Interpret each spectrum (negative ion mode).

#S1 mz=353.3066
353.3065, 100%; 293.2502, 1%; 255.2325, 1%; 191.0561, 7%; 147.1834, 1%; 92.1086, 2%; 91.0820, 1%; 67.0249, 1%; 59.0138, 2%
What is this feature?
Ion formula probably C22H41O3-. Energy setting: 27.5.

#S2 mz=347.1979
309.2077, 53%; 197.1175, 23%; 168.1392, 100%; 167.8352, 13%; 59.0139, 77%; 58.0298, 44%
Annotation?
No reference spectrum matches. Formula: undetermined. By mass alone: 59.0139 C2H3O2-, 58.0298 C2H4NO-. Energy setting: 27.5.

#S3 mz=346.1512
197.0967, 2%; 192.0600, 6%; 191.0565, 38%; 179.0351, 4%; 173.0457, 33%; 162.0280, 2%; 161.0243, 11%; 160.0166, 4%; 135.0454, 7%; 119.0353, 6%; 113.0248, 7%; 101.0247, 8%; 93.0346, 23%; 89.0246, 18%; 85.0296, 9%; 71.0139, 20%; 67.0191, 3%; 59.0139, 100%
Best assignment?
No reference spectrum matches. Tentative formulas, best first: C15H24NO8- (92% of fragment height). Assuming C15H24NO8-: fragment formulas: 191.0565 C7H11O6-, 179.0351 C9H7O4-, 173.0457 C7H9O5-, 161.0243 C9H5O3-, 135.0454 C8H7O2-, 119.0353 C4H7O4-, 113.0248 C5H5O3-, 101.0247 C4H5O3-, 93.0346 C6H5O-, 89.0246 C3H5O3-, 85.0296 C4H5O2-, 71.0139 C3H3O2-, 59.0139 C2H3O2-. Energy setting: 27.5.

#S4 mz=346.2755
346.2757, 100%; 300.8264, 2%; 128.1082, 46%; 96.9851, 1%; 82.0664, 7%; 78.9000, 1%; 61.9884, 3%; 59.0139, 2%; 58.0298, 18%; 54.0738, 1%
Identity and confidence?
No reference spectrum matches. Tentative formulas, best first: C22H36NO2- (70% of fragment height). Top candidate: [M-H]- of C22H37NO2. Assuming C22H36NO2-: peaks explained: 128.1082 C7H14NO-, 82.0664 C5H8N-, 59.0139 C2H3O2-, 58.0298 C2H4NO-. Energy setting: 27.5.

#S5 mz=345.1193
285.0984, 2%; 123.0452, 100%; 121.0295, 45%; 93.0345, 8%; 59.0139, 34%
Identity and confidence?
[M+CH3COO]- of C13H18O7; probably Salicin, OCc1ccccc1OC1OC(CO)C(O)C(O)C1O or a near isomer. Likely class: Organooxygen compounds. Energy setting: 27.5.
Peaks:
  123.0452: C7H7O2-
  121.0295: C7H5O2-
  93.0345: C6H5O-
  59.0139: C2H3O2-
Possible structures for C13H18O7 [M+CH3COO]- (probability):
  Salicin, OCc1ccccc1OC1OC(CO)C(O)C(O)C1O: 75%
  6-[[2-(hydroxymethyl)phenoxy]methyl]oxane-2,3,4,5-tetrol, OCc1ccccc1OCC1OC(O)C(O)C(O)C1O: 3%
  OCc1ccccc1OC1C(O)OC(CO)C(O)C1O: 3%
  none of these: 19%

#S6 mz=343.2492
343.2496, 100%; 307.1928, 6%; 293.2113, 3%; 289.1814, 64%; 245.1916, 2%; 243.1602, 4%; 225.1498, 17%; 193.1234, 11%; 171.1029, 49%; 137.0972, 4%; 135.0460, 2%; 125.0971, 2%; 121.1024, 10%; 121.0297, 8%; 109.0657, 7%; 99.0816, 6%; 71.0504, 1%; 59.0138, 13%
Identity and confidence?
The ion is C19H35O5-. Likely class: Fatty Acyls. Energy setting: 27.5.
Peaks:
  343.2496: precursor
  243.1602: C13H23O4-
  225.1498: C13H21O3-
  171.1029: C9H15O3-
  137.0972: C9H13O-
  121.1024: C9H13-
  121.0297: C7H5O2-
  109.0657: C7H9O-
  99.0816: C6H11O-
  59.0138: C2H3O2-

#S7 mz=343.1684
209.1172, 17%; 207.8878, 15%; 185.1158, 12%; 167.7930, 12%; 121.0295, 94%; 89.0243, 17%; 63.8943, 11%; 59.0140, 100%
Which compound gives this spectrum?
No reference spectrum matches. Tentative formulas, best first: C17H28O5P- (57% of fragment height). Top candidate: [M-H]- of C17H29O5P. Assuming C17H28O5P-: fragments: 121.0295 C7H5O2-, 59.0140 C2H3O2-. Energy setting: 27.5.

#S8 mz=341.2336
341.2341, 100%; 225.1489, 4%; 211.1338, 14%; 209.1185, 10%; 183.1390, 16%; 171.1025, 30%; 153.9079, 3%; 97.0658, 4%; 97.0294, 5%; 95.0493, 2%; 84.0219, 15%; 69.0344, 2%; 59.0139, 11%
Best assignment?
Tentatively the lipid FA 18:2;O3 methyl ester (C19H34O5, [M-H]-). Energy setting: 27.5.
Peaks:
  341.2341: precursor
  225.1489: C13H21O3-
  211.1338: C12H19O3-
  209.1185: C12H17O3-
  183.1390: C11H19O2-
  171.1025: C9H15O3-
  97.0658: C6H9O-
  97.0294: C5H5O2-
  69.0344: C4H5O-
  59.0139: C2H3O2-

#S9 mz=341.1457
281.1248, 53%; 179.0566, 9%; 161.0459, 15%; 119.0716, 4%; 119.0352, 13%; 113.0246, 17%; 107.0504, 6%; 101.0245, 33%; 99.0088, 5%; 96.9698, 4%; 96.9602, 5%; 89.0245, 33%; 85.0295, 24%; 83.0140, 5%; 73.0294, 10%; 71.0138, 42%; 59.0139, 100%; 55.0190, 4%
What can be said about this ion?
C13H25O10-; most likely C11H22O8 as [M+CH3COO]-. No structure assigned. Energy setting: 27.5.
Peaks:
  281.1248: C11H21O8- loss of C2H4O2
  179.0566: C6H11O6-
  161.0459: C6H9O5-
  119.0716: C5H11O3-
  119.0352: C4H7O4-
  113.0246: C5H5O3-
  107.0504: C7H7O-
  101.0245: C4H5O3-
  99.0088: C4H3O3-
  89.0245: C3H5O3-
  85.0295: C4H5O2-
  83.0140: C4H3O2-
  73.0294: C3H5O2-
  71.0138: C3H3O2-
  59.0139: C2H3O2-

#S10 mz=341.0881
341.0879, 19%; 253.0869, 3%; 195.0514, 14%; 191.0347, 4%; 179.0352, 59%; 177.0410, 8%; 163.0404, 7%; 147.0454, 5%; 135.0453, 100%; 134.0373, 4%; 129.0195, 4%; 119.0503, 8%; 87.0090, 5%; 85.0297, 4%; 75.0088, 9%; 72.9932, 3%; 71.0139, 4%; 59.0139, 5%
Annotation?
[M-H]- of C15H18O9; probably Caffeic acid 3-glucoside, O=C(O)C=Cc1ccc(O)c(OC2OC(CO)C(O)C(O)C2O)c1 or a near isomer. Likely class: Organooxygen compounds. Energy setting: 27.5.
Peaks:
  341.0879: precursor
  195.0514: C6H11O7-
  179.0352: C9H7O4-
  177.0410: C6H9O6-
  163.0404: C9H7O3-
  147.0454: C9H7O2-
  135.0453: C8H7O2-
  129.0195: C5H5O4-
  119.0503: C8H7O-
  87.0090: C3H3O3-
  75.0088: C2H3O3-
  71.0139: C3H3O2-
  59.0139: C2H3O2-
Possible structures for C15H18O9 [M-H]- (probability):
  Glucocaffeic acid, O=C(O)C=Cc1ccc(OC2OC(CO)C(O)C(O)C2O)c(O)c1: 10%
  Caffeic acid hexoside, O=C(C=Cc1ccc(O)c(O)c1)OC1OC(CO)C(O)C(O)C1O: 10%
  Caffeic acid 3-glucoside, O=C(O)C=Cc1ccc(O)c(OC2OC(CO)C(O)C(O)C2O)c1: 6%
  none of these: 74%

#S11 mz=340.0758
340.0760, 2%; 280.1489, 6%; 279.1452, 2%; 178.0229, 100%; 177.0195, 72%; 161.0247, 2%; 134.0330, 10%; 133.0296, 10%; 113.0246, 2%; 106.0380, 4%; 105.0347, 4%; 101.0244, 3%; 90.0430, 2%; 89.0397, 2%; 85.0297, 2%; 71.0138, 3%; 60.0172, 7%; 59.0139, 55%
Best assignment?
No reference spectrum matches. Formula: undetermined. Mass differences fit C6H10O5 to 178.0229. By mass alone: 59.0139 C2H3O2-. Energy setting: 27.5.

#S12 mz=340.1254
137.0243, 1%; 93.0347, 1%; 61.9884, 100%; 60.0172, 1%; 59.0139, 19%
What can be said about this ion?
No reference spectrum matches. Tentative formulas, best first: C12H22NO10- (94% of fragment height). By mass alone: 59.0139 C2H3O2-. Energy setting: 27.5.

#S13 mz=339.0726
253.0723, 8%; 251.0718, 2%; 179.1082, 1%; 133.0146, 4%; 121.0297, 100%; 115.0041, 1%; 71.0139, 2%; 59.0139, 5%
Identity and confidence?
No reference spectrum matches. Tentative formulas, best first: C15H15O9- (93% of fragment height); C16H19O4S2- (93% of fragment height). Top candidate: [M-H]- of C15H16O9. Assuming C15H15O9-: assigned ions: 253.0723 C12H13O6-, 121.0297 C7H5O2-, 59.0139 C2H3O2-. Energy setting: 27.5.

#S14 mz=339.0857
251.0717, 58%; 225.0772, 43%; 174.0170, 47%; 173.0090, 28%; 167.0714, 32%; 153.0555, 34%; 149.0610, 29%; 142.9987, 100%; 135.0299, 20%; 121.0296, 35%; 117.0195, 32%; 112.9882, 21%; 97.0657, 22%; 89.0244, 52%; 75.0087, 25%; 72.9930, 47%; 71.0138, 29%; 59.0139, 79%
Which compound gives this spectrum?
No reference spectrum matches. Formula: undetermined. By mass alone: 142.9987 C5H3O5-, 117.0195 C4H5O4-, 97.0657 C6H9O-, 89.0244 C3H5O3-, 75.0087 C2H3O3-, 72.9930 C2HO3-, 71.0138 C3H3O2-, 59.0139 C2H3O2-. Energy setting: 27.5.

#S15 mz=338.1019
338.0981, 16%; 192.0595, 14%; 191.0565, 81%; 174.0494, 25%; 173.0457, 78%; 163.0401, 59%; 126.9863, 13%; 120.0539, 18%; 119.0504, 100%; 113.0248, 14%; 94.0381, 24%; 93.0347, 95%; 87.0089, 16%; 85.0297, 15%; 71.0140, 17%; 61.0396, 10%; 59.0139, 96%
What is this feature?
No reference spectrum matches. Formula: undetermined. By mass alone: 113.0248 C5H5O3-, 93.0347 C6H5O-, 87.0089 C3H3O3-, 85.0297 C4H5O2-, 71.0140 C3H3O2-, 59.0139 C2H3O2-. Energy setting: 27.5.

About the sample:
Species named by the depositors: Prunus persica
Acquired on: Q Exactive
Title: Reference metabolome of Prunus persica, several tissues, redundant spectra removed
